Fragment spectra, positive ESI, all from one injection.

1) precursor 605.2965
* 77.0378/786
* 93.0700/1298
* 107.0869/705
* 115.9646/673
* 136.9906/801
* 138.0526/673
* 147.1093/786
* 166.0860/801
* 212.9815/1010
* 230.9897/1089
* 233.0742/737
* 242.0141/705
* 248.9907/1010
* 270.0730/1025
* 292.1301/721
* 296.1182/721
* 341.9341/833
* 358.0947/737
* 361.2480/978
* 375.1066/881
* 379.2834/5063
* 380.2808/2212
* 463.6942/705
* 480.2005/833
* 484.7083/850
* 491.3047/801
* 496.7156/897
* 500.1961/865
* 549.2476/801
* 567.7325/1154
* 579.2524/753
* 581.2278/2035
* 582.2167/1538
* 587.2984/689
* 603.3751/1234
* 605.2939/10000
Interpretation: Composition C27H50NaO11S+; not identified further. Another ion of the same compound would help confirm this. It comes off at 7.5 min.

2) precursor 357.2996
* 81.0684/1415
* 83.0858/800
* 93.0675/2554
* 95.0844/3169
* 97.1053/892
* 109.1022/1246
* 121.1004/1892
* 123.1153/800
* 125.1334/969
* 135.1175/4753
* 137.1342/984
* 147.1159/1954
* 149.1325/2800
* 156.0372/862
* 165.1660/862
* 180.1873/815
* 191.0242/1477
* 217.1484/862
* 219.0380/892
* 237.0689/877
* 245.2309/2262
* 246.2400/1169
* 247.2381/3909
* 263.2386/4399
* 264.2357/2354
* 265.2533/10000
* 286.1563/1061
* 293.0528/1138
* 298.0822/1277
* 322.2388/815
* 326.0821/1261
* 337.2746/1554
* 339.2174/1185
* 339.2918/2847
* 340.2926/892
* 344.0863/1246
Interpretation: Ion C21H41O4+, likely [M+H]+ of C21H40O4; structure open. It comes off at 7.3 min.

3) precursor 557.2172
* 135.1166/311
* 153.1262/406
* 165.0546/2235 C9H9O3+
* 175.0387/1583 C10H7O3+
* 177.0185/319
* 187.0401/1071 C11H7O3+
* 203.0712/7871 C12H11O3+
* 204.0718/1251
* 207.0688/311
* 211.0734/352
* 215.0351/1796
* 215.0699/707 C13H11O3+
* 239.0693/301
* 245.0815/7666 C14H13O4+
* 246.0851/2004
* 257.0822/10000
* 258.0838/1467
* 259.0903/339
* 265.0695/504
* 313.1439/9170 C19H21O4+
* 314.1465/2281
* 315.1446/414 C15H23O7+
* 331.1893/383
* 403.1373/3159
* 404.1452/637
* 489.1570/519
* 555.2597/563
Interpretation: Ion C33H33O8+, likely [M+H]+ of C33H32O8; structure open. Likely class: Coumarins and derivatives. Estimated probability 0.95. It comes off at 8.0 min.
Possible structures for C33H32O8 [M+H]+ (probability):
  C=CC(C)(C)c1c2c(c(OC3c4c(ccc5ccc(=O)oc45)OC(C)(C)C3O)c3ccc(=O)oc13)C=CC(C)(C)O2, p=18%
  something else, p=82%

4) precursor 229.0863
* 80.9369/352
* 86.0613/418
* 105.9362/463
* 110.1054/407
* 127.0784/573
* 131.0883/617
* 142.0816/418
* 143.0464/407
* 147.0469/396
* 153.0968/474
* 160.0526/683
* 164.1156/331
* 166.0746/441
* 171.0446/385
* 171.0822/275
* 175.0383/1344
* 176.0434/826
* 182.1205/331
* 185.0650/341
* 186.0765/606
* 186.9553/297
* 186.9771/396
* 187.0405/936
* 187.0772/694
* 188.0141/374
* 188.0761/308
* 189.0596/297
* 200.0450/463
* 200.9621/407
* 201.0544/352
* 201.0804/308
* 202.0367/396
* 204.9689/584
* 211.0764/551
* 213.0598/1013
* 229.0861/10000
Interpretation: Composition C14H13O3+; not identified further. It comes off at 8.1 min.

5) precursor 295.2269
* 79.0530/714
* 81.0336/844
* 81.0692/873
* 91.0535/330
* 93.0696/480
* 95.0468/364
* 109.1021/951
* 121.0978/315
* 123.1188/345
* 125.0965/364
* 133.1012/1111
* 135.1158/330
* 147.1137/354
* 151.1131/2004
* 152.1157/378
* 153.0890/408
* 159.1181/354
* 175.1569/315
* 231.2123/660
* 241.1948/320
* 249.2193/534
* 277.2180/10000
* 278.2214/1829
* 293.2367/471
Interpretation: Composition C18H31O3+; not identified further. It comes off at 7.5 min.

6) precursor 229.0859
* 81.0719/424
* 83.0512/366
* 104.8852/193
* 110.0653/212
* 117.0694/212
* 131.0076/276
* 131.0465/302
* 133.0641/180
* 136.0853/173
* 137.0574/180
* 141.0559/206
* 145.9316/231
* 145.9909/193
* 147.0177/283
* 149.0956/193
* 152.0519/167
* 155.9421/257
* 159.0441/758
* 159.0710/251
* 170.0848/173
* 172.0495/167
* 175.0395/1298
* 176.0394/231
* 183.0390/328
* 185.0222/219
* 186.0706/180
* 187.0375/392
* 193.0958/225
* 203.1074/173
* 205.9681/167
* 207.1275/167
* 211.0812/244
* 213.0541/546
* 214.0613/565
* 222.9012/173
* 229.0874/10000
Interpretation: Composition C14H13O3+; not identified further. It comes off at 7.5 min.

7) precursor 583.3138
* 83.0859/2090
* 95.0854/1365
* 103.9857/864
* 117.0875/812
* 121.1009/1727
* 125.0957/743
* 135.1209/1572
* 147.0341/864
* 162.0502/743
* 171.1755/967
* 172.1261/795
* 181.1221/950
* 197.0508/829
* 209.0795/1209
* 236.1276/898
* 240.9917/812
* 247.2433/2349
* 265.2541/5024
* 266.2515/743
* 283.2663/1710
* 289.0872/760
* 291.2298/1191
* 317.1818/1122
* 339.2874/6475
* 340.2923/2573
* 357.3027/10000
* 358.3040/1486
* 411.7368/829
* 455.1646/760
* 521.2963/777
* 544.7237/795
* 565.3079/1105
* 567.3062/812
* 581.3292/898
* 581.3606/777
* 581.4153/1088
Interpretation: Composition C27H51O11S+; not identified further. This scan alone may not settle the call. It comes off at 7.5 min.

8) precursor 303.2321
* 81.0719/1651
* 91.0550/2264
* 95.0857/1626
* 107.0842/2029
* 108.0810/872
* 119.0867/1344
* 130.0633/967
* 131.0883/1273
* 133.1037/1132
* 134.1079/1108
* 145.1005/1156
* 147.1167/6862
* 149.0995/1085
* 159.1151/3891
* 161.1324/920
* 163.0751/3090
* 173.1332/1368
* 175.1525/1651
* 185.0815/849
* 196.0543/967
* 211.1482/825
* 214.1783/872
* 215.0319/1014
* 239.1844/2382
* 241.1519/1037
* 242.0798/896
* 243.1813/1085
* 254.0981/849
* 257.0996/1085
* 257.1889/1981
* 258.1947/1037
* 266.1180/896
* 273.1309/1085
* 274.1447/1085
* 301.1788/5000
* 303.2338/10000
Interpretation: Composition C20H31O2+; not identified further. It comes off at 7.3 min.

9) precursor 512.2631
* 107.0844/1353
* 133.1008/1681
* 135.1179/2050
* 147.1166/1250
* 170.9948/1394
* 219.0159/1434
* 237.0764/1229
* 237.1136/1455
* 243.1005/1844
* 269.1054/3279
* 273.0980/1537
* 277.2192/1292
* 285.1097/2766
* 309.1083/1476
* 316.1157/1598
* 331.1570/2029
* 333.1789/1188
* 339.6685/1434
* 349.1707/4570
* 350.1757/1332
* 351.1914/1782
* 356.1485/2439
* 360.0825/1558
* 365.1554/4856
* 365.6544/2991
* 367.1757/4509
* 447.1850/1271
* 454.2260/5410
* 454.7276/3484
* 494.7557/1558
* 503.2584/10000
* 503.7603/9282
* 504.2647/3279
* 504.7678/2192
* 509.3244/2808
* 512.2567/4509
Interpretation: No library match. No formula scored well. Fragments with one fitting formula: 147.1166 C11H15+, 133.1008 C10H13+. It comes off at 7.3 min.

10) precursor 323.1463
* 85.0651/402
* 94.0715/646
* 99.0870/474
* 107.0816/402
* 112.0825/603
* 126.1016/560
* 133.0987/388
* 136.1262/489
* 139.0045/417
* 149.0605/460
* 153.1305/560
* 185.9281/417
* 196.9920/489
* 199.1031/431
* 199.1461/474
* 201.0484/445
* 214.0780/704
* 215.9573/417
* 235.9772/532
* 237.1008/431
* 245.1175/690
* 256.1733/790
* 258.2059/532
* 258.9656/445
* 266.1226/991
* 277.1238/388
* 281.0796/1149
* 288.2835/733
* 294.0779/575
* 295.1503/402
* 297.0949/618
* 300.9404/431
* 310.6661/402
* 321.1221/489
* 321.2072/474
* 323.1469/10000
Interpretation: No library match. No formula scored well. Neutral losses: CO to 295.1503. Fragments with one fitting formula: 107.0816 C3H11N2O2+, 85.0651 C5H9O+. It comes off at 7.8 min.

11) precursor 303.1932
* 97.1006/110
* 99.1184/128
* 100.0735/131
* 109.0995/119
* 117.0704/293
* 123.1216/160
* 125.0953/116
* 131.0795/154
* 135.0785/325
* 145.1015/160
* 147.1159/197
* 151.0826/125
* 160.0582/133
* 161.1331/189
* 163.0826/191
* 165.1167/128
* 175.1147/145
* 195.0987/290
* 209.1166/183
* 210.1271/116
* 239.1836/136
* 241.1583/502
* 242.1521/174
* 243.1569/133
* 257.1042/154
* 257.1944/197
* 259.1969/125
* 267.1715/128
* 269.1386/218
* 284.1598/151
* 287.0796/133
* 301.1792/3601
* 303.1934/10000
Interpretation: Ion formula probably C17H28NaO3+. It comes off at 7.3 min.

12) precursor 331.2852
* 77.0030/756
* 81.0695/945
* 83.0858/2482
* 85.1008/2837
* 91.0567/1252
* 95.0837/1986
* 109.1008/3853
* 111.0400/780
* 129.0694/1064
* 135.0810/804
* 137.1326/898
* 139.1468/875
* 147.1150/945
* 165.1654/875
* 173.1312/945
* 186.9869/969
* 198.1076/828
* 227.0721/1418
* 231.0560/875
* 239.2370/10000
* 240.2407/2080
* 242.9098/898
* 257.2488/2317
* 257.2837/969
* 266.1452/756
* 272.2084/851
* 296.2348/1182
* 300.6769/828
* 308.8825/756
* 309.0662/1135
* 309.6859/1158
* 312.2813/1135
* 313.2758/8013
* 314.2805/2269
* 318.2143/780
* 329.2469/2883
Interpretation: A weak lead: MG 16:0, C19H38O4, [M+H]+. It comes off at 7.8 min.

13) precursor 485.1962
* 131.0494/2015 C9H7O+
* 159.0437/488 C10H7O2+
* 160.0486/328
* 189.0550/10000 C11H9O3+
* 190.0580/1510
* 199.0396/411 C12H7O3+
* 203.0714/2976 C12H11O3+
* 204.0730/505
* 217.0869/502 C13H13O3+
* 229.0857/792 C14H13O3+
* 255.1005/1281
* 269.1208/534
* 283.1339/2515 C18H19O3+
* 284.1371/608
* 295.1328/337
* 309.1490/719 C20H21O3+
* 363.0822/343
* 377.1024/693 C22H17O6+
* 483.2495/2053
* 485.1966/4861 precursor
Interpretation: Ion C30H29O6+, likely [M+H]+ of C30H28O6; structure open. Likely class: Coumarins and derivatives. Estimated probability 0.85. It comes off at 7.8 min.
Possible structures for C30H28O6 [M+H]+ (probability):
  COc1ccc2ccc(=O)oc2c1C=CC1(C)CCC(C)=CC1c1c(OC)ccc2ccc(=O)oc12, p=6%
  Thamnosin, COc1cc2oc(=O)ccc2cc1C=CC1(C)CCC(C)=CC1c1cc2ccc(=O)oc2cc1OC, p=6%
  C=C(C)C1C(c2c(OC)ccc3ccc(=O)oc23)C=C(C)CC1c1c(OC)ccc2ccc(=O)oc12, p=5%
  C=C(C)C1C(c2cc3ccc(=O)oc3cc2OC)C=C(C)CC1c1cc2ccc(=O)oc2cc1OC, p=3%
  something else, p=80%

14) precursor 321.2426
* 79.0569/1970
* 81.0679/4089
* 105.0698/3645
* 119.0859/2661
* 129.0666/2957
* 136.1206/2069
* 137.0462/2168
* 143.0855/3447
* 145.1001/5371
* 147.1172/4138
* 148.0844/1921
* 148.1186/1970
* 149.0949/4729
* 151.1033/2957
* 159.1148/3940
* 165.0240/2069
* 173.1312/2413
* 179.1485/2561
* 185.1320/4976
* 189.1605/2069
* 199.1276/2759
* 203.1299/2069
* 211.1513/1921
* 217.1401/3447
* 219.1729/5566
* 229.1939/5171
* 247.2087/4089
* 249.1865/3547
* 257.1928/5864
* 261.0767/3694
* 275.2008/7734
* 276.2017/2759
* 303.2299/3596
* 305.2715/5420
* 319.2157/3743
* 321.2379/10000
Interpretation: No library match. No formula scored well. Neutral losses: C2H6O to 275.2008. Fragments with one fitting formula: 147.1172 C11H15+, 119.0859 C9H11+, 105.0698 C8H9+. It comes off at 7.4 min.

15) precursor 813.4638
* 81.0327/1521 C5H5O+
* 81.0705/801 C6H9+
* 109.1023/2004
* 111.0434/987 C6H7O2+
* 111.0782/740
* 122.1027/699
* 123.1215/987
* 129.0545/1819 C6H9O3+
* 147.1152/678
* 149.1322/760 C11H17+
* 155.1052/2384
* 159.1174/1644 C12H15+
* 173.1185/1161
* 181.0949/730
* 229.1468/1942
* 257.1891/760
* 299.1521/1079
* 335.2580/10000 C21H35O3+
* 336.2623/1644
* 346.2468/792
* 369.2459/688
* 373.1858/6763 C18H29O8+
* 374.1952/1337 C18H30O8+•
* 479.3138/1079
* 489.3636/5425
* 490.3616/2610
* 507.3730/1747
* 597.3842/1120 C29H57O12+
* 615.3890/1337 C36H55O8+
* 616.3915/771
* 633.4026/6362 C36H57O9+
* 634.4026/2251
* 635.4108/1274
* 643.2006/792
* 651.4086/2661 C36H59O10+
* 652.4189/1768 C36H60O10+•
Interpretation: Ion formula probably C42H69O15+. This scan alone may not settle the call. Estimated probability 0.71. It comes off at 7.6 min.

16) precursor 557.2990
* 83.0859/517 C6H11+
* 85.1011/911 C6H13+
* 95.0855/432 C7H11+
* 109.1027/903
* 123.1150/687
* 165.0551/1420 C9H9O3+
* 167.0697/424 C9H11O3+
* 188.0825/455
* 190.9923/509
* 203.1086/625
* 215.1082/833
* 216.1080/517
* 239.2392/3157
* 240.2432/486
* 241.0695/964
* 255.1050/687 C13H19O3S+
* 257.2476/856 C16H33O2+
* 267.0811/440
* 285.0914/440
* 313.2750/10000 C19H37O3+
* 314.2807/1782
* 315.2780/640
* 331.2324/455
* 331.2856/3921 C19H39O4+
* 333.1970/771
* 377.1101/424 C12H25O11S+
* 434.3293/393
* 435.1442/393
* 468.1774/856
* 469.1839/440
* 481.1861/1104
* 503.3259/563
* 530.9934/393
* 537.2426/648
* 541.3619/393
* 555.2467/548
Interpretation: A weak lead: SQMG 16:0, C25H48O11S, [M+H]+. Estimated probability 0.59. It comes off at 7.4 min.

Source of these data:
Organism: Citrus sinensis
Instrument: maXis 4G
Preparation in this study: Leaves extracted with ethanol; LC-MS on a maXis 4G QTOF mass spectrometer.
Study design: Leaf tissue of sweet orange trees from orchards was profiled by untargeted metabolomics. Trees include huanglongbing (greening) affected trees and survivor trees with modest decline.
Extract: ethanol
Material: leaf
Method: maXis 4G LC-MS
Data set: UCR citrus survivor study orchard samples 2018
